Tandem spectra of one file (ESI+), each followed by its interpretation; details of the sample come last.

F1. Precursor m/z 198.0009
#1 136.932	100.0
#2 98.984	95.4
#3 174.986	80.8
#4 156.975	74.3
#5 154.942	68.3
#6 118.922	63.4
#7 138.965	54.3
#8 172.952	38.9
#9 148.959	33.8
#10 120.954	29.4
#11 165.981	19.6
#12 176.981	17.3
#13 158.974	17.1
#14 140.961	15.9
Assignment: Likely inorganic or metal-containing ion. Confidence 0.80. Eluted at 0.3 min.

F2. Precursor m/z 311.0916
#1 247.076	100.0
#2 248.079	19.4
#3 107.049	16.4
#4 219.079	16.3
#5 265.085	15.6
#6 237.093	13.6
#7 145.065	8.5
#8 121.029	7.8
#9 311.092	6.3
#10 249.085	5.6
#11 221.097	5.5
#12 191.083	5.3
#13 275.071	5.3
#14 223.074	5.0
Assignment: Likely formula C18H14O5 ([M+H]+, ion C18H15O5+). Confidence 0.88. Eluted at 3.5 min.
Peaks: m/z 311.092 C18H15O5+ precursor; m/z 275.071 C18H11O3+ (loss of 2 H2O); m/z 265.085 C17H13O3+ (loss of CH2O2); m/z 247.076 C17H11O2+ (loss of CH2O2 + H2O); m/z 237.093 C16H13O2+ (loss of C2H2O3); m/z 223.074 C15H11O2+ (loss of C3H4O3); m/z 221.097 C16H13O+ (loss of C2H2O4); m/z 219.079 C16H11O+ (loss of C2H4O4); m/z 145.065 C10H9O+ (loss of C8H6O4); m/z 121.029 C7H5O2+ (loss of C11H10O3); m/z 107.049 C7H7O+

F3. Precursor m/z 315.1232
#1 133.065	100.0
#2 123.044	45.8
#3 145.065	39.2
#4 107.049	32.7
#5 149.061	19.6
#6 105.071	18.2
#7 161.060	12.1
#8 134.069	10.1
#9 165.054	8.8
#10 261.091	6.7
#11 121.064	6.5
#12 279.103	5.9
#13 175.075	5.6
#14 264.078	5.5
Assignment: [M+H]+ of C18H18O5; a weak lead is 6-Hydroxyenterolactone, O=C1OCC(Cc2cccc(O)c2)C1Cc1cc(O)ccc1O or something close to it. Class: Furanoid lignans. Confidence 0.52. Eluted at 3.8 min.
Peaks: m/z 279.103 C18H15O3+ (loss of 2 H2O); m/z 261.091 C18H13O2+ (loss of 3 H2O); m/z 175.075 C11H11O2+ (loss of C7H8O3); m/z 161.060 C10H9O2+ (loss of C8H10O3); m/z 145.065 C10H9O+ (loss of C8H10O4); m/z 133.065 C9H9O+ (loss of C9H10O4); m/z 107.049 C7H7O+; m/z 105.071 C8H9+
Structure candidates for C18H18O5 [M+H]+, most likely first: 5-Hydroxyenterolactone, O=C1OCC(Cc2cccc(O)c2)C1Cc1cc(O)cc(O)c1: 26%; 4'-Hydroxyenterolactone, O=C1OCC(Cc2ccc(O)c(O)c2)C1Cc1cccc(O)c1: 10%; 4-Hydroxyenterolactone, O=C1OCC(Cc2cccc(O)c2)C1Cc1ccc(O)c(O)c1: 8%; 6'-Hydroxyenterolactone, O=C1OCC(Cc2cc(O)ccc2O)C1Cc1cccc(O)c1: 4%; 6-Hydroxyenterolactone, O=C1OCC(Cc2cccc(O)c2)C1Cc1cc(O)ccc1O: 4%; something else: 48%

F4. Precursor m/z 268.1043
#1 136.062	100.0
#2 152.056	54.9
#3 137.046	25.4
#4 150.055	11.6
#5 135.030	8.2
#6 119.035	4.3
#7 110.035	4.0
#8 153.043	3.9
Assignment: Tentatively Adenosine, Nc1ncnc2c1ncn2C1OC(CO)C(O)C1O (C10H13N5O4, [M+H]+). Class: Purine nucleosides. Confidence 0.65. Eluted at 0.4 min.
Peaks: m/z 152.056 C5H6N5O+ (loss of C5H8O3); m/z 150.055 C8H8NO2+ (loss of C2H6N4O2); m/z 136.062 C5H6N5+ (loss of C5H8O4); m/z 135.030 C5H3N4O+ (loss of C5H11NO3); m/z 110.035 C4H4N3O+ (loss of C6H10N2O3)
Structure candidates for C10H13N5O4 [M+H]+, most likely first: Adenosine, Nc1ncnc2c1ncn2C1OC(CO)C(O)C1O: 65%; 2'-Deoxyguanosine, N=c1nc(O)c2ncn(C3CC(O)C(CO)O3)c2[nH]1: 3%; something else: 32%

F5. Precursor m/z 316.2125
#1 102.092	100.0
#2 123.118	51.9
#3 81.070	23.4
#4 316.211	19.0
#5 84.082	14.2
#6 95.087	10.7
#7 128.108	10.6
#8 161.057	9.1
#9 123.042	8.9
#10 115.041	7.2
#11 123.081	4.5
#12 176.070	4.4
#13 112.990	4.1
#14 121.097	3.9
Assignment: Likely formula C16H29NO5 ([M+H]+, ion C16H30NO5+). Confidence 0.88. Eluted at 2.5 min.
Peaks: m/z 316.211 C16H30NO5+ precursor; m/z 128.108 C7H14NO+ (loss of C9H16O4); m/z 123.118 C9H15+ (loss of C7H15NO5); m/z 123.081 C8H11O+ (loss of C8H19NO4); m/z 102.092 C5H12NO+; m/z 84.082 C5H10N+; m/z 81.070 C6H9+
Structure candidates for C16H29NO5 [M+H]+, most likely first: COC(=O)CCC(=O)OCCN1C(C)(C)CC(O)CC1(C)C: 11%; CC1(C)CC(OC(=O)CCCC(=O)O)CC(C)(C)N1CCO (in silico): 3%; COC(=O)CCC(=O)OC1CC(C)(C)N(CCO)C(C)(C)C1 (in silico): 3%; something else: 83%

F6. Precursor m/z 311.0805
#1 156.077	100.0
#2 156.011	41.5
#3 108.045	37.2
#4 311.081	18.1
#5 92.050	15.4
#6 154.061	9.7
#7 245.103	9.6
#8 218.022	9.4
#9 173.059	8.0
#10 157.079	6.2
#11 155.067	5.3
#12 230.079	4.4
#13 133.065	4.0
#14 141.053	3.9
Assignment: [M+H]+ of C12H14N4O4S, probably Sulfadimethoxine, COc1cc(NS(=O)(=O)c2ccc(N)cc2)nc(OC)n1. Class: Benzene and substituted derivatives. Confidence 0.79. Eluted at 3.9 min.
Peaks: m/z 311.081 C12H15N4O4S+ precursor; m/z 245.103 C12H13N4O2+ (loss of H2O2S); m/z 218.022 C6H8N3O4S+ (*S(=O)(=O)Nc1cc(OC)nc(OC)n1); m/z 156.077 C6H10N3O2+ (*Nc1cc(OC)nc(OC)n1); m/z 156.011 C6H6NO2S+ (*S(=O)(=O)c1ccc(N)cc1); m/z 154.061 C6H8N3O2+ (*Nc1cc(OC)nc(OC)n1); m/z 133.065 C9H9O+ (loss of C3H6N4O3S); m/z 108.045 C6H6NO+; m/z 92.050 C6H6N+ (*c1ccc(N)cc1)
Structure candidates for C12H14N4O4S [M+H]+, most likely first: Sulfadimethoxine, COc1cc(NS(=O)(=O)c2ccc(N)cc2)nc(OC)n1: 79%; sulphamoprine, COc1cc(OC)nc(NS(=O)(=O)c2ccc(N)cc2)n1: 9%; Sulfadoxine, COc1ncnc(NS(=O)(=O)c2ccc(N)cc2)c1OC: 5%; something else: 7%

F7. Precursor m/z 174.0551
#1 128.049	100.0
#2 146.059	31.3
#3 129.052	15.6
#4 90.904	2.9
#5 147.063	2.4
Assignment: Tentatively 2-quinolinecarboxylic acid, O=C(O)c1ccc2ccccc2n1 (C10H7NO2, [M+H]+). Confidence 0.64. Eluted at 1.4 min.
Peaks: m/z 146.059 C9H8NO+ (loss of CO); m/z 128.049 C9H6N+ (loss of CH2O2)
Structure candidates for C10H7NO2 [M+H]+, most likely first: 2-quinolinecarboxylic acid, O=C(O)c1ccc2ccccc2n1: 64%; something else: 36%

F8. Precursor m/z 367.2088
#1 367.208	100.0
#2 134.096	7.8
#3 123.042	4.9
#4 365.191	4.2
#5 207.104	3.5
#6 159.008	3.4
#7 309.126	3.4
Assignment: Tentative composition C18H32NaO6+. A better scan would help confirm this. Eluted at 4.0 min.

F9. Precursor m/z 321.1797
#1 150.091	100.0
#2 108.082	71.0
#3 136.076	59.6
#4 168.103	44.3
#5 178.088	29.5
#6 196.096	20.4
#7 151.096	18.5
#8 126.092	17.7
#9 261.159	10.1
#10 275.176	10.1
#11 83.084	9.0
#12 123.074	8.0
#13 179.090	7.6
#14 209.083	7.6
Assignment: Likely formula C17H24N2O4 ([M+H]+, ion C17H25N2O4+). Confidence 0.88. Eluted at 4.0 min.
Peaks: m/z 275.176 C16H23N2O2+ (loss of CH2O2); m/z 261.159 C15H21N2O2+ (loss of C2H4O2); m/z 196.096 C10H14NO3+ (loss of C7H11NO); m/z 168.103 C9H14NO2+ (loss of C8H11NO2); m/z 150.091 C9H12NO+ (loss of C8H13NO3); m/z 136.076 C8H10NO+ (loss of C9H15NO3); m/z 126.092 C7H12NO+ (loss of C10H13NO3); m/z 108.082 C7H10N+

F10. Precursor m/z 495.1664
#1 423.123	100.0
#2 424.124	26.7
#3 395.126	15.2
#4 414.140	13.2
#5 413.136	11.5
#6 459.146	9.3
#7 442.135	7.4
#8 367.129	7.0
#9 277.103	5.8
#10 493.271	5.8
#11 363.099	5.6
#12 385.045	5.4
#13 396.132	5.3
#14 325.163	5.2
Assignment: Tentative composition C27H27O9+. This ion alone may not settle the call. Confidence 0.71. Eluted at 3.9 min.
Peaks: m/z 459.146 C27H23O7+ (loss of 2 H2O); m/z 423.123 C27H19O5+ (loss of H8O4); m/z 413.136 C26H21O5+ (loss of CH6O4); m/z 395.126 C26H19O4+ (loss of CH8O5)

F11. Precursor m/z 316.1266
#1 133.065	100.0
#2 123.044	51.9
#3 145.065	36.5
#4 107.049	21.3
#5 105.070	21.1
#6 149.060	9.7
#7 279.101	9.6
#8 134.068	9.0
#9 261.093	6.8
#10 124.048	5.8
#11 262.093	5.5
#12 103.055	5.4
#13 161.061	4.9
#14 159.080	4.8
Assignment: Small ions: 105.070 C8H9+, 103.055 C8H7+. Eluted at 3.9 min.

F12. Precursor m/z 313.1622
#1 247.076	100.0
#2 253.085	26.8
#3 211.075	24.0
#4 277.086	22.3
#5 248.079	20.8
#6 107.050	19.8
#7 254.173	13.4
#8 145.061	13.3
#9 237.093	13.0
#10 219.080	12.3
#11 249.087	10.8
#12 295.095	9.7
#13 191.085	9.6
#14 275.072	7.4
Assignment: Probably not a sample metabolite as such: calcium adduct ion, CaC14H29N2OS+. Confidence 0.51. Eluted at 3.5 min.

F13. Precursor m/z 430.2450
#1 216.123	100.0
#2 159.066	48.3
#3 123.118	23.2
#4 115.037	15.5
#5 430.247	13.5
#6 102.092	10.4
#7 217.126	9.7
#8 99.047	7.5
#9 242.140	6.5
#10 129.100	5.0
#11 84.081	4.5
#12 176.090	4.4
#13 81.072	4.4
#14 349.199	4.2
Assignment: [M+H]+ of C21H35NO8, probably COC(=O)CCC(=O)OCCN1C(C)(C)CC(OC(=O)CCC(=O)OC)CC1(C)C. Confidence 0.78. Eluted at 3.5 min.
Peaks: m/z 430.247 C21H36NO8+ precursor; m/z 349.199 C20H29O5+ (loss of CH7NO3); m/z 242.140 C12H20NO4+ (loss of C9H16O4); m/z 216.123 C10H18NO4+; m/z 159.066 C7H11O4+ (*CCOC(=O)CCC(=O)OC); m/z 123.118 C9H15+; m/z 102.092 C5H12NO+; m/z 84.081 C5H10N+ tetrahydropyridinium (piperidine type)
Structure candidates for C21H35NO8 [M+H]+, most likely first: COC(=O)CCC(=O)OCCN1C(C)(C)CC(OC(=O)CCC(=O)OC)CC1(C)C: 78%; something else: 22%

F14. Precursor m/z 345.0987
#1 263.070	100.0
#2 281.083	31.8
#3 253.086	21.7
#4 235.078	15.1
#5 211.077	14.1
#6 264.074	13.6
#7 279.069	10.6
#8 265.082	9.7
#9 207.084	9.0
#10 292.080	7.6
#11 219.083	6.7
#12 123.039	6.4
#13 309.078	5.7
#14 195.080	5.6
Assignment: Likely formula C18H16O7 ([M+H]+, ion C18H17O7+). A better scan would help confirm this. Confidence 0.74. Eluted at 2.9 min.
Peaks: m/z 309.078 C18H13O5+ (loss of 2 H2O); m/z 281.083 C17H13O4+ (loss of CH2O2 + H2O); m/z 263.070 C17H11O3+ (loss of CH6O4); m/z 253.086 C16H13O3+ (loss of C2H4O4); m/z 195.080 C14H11O+ (loss of C4H6O6)

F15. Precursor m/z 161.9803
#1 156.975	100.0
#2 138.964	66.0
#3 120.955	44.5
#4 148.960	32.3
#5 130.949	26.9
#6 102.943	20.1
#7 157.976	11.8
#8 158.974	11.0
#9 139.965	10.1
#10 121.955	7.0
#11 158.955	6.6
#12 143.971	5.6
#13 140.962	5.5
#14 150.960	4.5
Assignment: Likely inorganic or metal-containing ion. Confidence 0.80. Eluted at 0.3 min.

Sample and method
Species: Ceratotherium simum simum
Instrument: maXis
Preparation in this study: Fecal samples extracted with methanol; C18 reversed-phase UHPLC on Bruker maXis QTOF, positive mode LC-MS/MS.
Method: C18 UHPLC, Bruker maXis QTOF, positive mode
Material: feces
Extract: methanol
Title: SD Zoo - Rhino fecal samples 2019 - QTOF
